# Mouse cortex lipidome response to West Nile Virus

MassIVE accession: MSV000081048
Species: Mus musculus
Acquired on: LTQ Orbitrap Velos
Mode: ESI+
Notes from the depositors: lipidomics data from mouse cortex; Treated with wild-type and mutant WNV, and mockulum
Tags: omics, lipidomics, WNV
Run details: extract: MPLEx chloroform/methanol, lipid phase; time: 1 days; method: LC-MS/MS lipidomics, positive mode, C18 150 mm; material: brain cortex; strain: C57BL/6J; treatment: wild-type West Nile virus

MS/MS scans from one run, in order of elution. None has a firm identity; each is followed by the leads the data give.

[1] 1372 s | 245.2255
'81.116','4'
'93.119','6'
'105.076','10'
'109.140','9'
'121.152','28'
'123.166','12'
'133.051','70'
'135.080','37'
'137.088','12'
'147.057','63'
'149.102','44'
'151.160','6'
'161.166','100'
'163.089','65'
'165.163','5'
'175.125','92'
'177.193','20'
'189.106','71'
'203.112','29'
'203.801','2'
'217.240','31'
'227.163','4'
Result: Ion formula C18H29+; adduct and structure open. This scan alone may not settle the call. Some main peaks are unassigned, so the spectrum may be mixed.

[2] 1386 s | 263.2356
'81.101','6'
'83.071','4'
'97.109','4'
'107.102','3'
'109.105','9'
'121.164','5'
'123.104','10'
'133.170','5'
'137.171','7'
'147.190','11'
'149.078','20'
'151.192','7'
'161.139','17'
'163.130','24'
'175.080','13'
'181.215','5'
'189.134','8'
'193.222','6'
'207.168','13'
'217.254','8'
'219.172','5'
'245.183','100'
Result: Ion formula C18H31O+; adduct and structure open. This scan alone may not settle the call. Some main peaks are unassigned, so the spectrum may be mixed.

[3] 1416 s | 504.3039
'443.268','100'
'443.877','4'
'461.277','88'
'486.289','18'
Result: Ion formula C23H48NNaO7P+; adduct and structure open. This scan alone may not settle the call. Some main peaks are unassigned, so the spectrum may be mixed.

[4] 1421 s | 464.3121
'95.085','8' <C7H11+>
'97.101','4'
'98.984','4'
'109.101','6' <C8H13+>
'111.117','3'
'123.116','4'
'124.016','2'
'124.937','2'
'155.010','100' <C3H8O5P+>
'171.138','8' <C10H19O2+>
'180.042','3'
'184.073','3'
'267.268','9' <C18H35O+>
'292.299','17' <C20H38N+>
'310.310','55' <C20H40NO+>
'341.304','10' <C21H41O3+>
'390.275','5' <C20H41NO4P+>
'421.270','10' <C21H42O6P+>
'446.303','6' <C23H45NO5P+>
'464.311','17' <C23H47NO6P+ (precursor)>
Result: Likely formula C23H46NO6P ([M+H]+, ion C23H47NO6P+).

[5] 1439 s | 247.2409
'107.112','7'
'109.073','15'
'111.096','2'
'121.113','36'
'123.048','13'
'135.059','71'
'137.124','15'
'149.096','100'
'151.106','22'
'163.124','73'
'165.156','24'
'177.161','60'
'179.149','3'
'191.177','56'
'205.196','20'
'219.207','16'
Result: Ion formula C18H31+; adduct and structure open. This scan alone may not settle the call. Some main peaks are unassigned, so the spectrum may be mixed.

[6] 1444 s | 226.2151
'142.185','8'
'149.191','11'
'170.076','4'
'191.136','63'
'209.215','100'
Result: Ion formula C14H28NO+; adduct and structure open. This scan alone may not settle the call.

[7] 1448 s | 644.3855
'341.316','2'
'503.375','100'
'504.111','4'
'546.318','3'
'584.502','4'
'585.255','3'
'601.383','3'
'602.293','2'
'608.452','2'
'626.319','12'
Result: Tentative composition C33H59NO9P+. This scan alone may not settle the call.

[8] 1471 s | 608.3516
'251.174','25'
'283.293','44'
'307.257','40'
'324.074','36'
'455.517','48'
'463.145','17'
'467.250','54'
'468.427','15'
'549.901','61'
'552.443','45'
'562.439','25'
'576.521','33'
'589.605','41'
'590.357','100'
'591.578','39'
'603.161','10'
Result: Tentative composition C29H55NO10P+. This scan alone may not settle the call.

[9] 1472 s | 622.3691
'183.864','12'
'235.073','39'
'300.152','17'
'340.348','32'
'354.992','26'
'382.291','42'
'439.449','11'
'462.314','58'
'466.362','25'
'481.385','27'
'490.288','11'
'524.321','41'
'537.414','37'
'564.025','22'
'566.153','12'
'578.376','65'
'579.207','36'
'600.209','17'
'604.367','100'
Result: Ion formula C30H57NO10P+; adduct and structure open. This scan alone may not settle the call.

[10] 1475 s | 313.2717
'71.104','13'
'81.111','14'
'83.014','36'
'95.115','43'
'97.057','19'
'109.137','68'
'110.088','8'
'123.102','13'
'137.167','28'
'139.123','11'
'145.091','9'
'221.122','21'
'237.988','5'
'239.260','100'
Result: Tentative composition C19H37O3+. This scan alone may not settle the call.

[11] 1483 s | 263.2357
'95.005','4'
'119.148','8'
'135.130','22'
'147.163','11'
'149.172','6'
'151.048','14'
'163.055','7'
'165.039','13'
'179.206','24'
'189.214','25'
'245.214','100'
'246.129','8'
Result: Ion formula C18H31O+; adduct and structure open. This scan alone may not settle the call. Some main peaks are unassigned, so the spectrum may be mixed.

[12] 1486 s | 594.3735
'95.085','3'
'97.101','3'
'98.060','11' <C5H8NO+>
'109.101','3'
'129.054','3'
'140.070','11' <C7H10NO2+>
'142.026','4' <C2H9NO4P+>
'155.010','4'
'167.979','9'
'172.096','23' <C8H14NO3+>
'184.073','8' <C5H15NO4P+>
'203.091','3'
'294.315','2'
'340.004','7'
'341.304','100' <C21H41O3+>
'435.346','2'
'551.272','2'
Result: A weak lead: PE 24:1;O, C29H56NO9P, [M+H]+.

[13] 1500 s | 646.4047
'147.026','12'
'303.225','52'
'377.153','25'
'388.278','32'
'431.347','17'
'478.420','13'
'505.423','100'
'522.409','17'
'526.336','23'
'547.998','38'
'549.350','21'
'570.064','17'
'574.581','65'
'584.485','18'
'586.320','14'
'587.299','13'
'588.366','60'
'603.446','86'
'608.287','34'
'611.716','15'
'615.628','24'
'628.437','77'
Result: Tentative composition C33H61NO9P+. This scan alone may not settle the call.

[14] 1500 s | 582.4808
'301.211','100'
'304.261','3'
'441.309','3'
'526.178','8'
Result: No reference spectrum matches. Candidate ion formulas, none certain: C33H64N3O5+ (score 0.12, explains 65%).

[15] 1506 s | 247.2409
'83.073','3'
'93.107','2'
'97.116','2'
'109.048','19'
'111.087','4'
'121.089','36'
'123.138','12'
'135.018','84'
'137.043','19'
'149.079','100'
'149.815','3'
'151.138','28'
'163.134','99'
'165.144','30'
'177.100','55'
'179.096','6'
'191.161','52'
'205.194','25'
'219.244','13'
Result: Ion formula C18H31+; adduct and structure open. This scan alone may not settle the call. Some main peaks are unassigned, so the spectrum may be mixed.

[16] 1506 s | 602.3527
'137.059','3'
'166.022','100' <C4H5N3NaO3+>
'178.022','2'
'211.096','5' <C11H15O4+>
'219.174','96' <C15H23O+ from *Cc1cc(C(C)(C)C)c(O)c(C(C)(C)C)c1>
'241.156','8' <C15H22NaO+>
'384.189','48' <C19H27N3NaO4+>
'602.355','80' <C34H49N3NaO5+ (precursor)>
Result: [M+Na]+ of C34H49N3O5, probably Cn1c(=O)n(Cc2cc(C(C)(C)C)c(O)c(C(C)(C)C)c2)c(=O)n(Cc2cc(C(C)(C)C)c(O)c(C(C)(C)C)c2)c1=O.
Ranked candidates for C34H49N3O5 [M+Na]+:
  Cn1c(=O)n(Cc2cc(C(C)(C)C)c(O)c(C(C)(C)C)c2)c(=O)n(Cc2cc(C(C)(C)C)c(O)c(C(C)(C)C)c2)c1=O 77%
  none of these 23%

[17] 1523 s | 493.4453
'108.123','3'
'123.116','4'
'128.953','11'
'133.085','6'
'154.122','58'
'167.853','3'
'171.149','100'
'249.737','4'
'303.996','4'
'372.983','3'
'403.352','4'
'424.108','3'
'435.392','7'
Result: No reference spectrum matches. Candidate ion formulas, none certain: C29H57N4O2+ (score 0.13, explains 54%). By mass alone: 171.149 C9H19N2O+.

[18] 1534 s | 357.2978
'95.085','10' <C7H11+>
'101.058','5'
'107.086','8' <C8H11+>
'115.039','100' <C5H7O3+>
'121.101','10' <C9H13+>
'123.116','6' <C9H15+>
'128.953','14'
'135.116','15' <C10H15+>
'149.132','12' <C11H17+>
'183.814','5'
'225.935','5'
'241.813','9'
'242.828','5'
'247.240','19'
'252.199','5'
'265.253','12' <C18H33O+>
'287.005','20'
'299.862','13'
'300.682','5'
Result: Tentative composition C21H41O4+.

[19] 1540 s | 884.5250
'91.054','8' <C7H7+>
'105.070','5' <C8H9+>
'106.851','5'
'119.086','6' <C9H11+>
'155.008','4'
'157.103','4'
'166.101','4'
'184.073','92' <C5H15NO4P+>
'185.075','4'
'262.130','4'
'341.305','30' <C21H41O3+>
'465.238','8' <C25H38O6P+>
'513.225','6' <C25H38O9P+>
'583.509','5'
'681.502','5'
'690.230','4'
'699.444','10'
'699.515','7'
'701.473','10'
'717.451','17' <C34H70O13P+>
'797.507','100'
'819.477','4' <C45H72O11P+>
Result: Tentative composition C46H79NO13P+.

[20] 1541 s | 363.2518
'95.085','19' <C7H11+>
'97.101','9' <C7H13+>
'109.101','18' <C8H13+>
'123.116','9' <C9H15+>
'149.023','95' <C8H5O3+>
'157.101','100' <C12H13+>
'159.117','12' <C12H15+>
'171.117','9' <C13H15+>
'183.116','23' <C14H15+>
'185.132','8' <C14H17+>
'195.116','72' <C15H15+>
'197.132','30' <C15H17+>
'209.132','71'
'211.147','54'
'223.147','79'
'225.163','8'
'235.147','9'
'237.163','19'
'250.171','39' <C19H22+•>
'251.179','43' <C19H23+>
'307.242','11'
'348.281','12'
Result: Likely formula C22H34O4 ([M+H]+, ion C22H35O4+). This scan alone may not settle the call.

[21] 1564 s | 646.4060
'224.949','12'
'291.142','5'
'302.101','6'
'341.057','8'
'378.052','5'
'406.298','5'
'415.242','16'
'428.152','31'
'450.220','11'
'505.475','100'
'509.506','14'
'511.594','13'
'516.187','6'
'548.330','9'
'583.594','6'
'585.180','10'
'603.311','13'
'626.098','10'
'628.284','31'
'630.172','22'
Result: Tentative composition C33H61NO9P+. This scan alone may not settle the call.

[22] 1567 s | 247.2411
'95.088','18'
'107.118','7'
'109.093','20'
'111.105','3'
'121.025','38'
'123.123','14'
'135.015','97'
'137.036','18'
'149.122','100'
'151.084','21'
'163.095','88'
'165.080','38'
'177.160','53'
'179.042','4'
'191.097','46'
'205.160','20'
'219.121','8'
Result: Ion formula C18H31+; adduct and structure open. This scan alone may not settle the call. Some main peaks are unassigned, so the spectrum may be mixed.
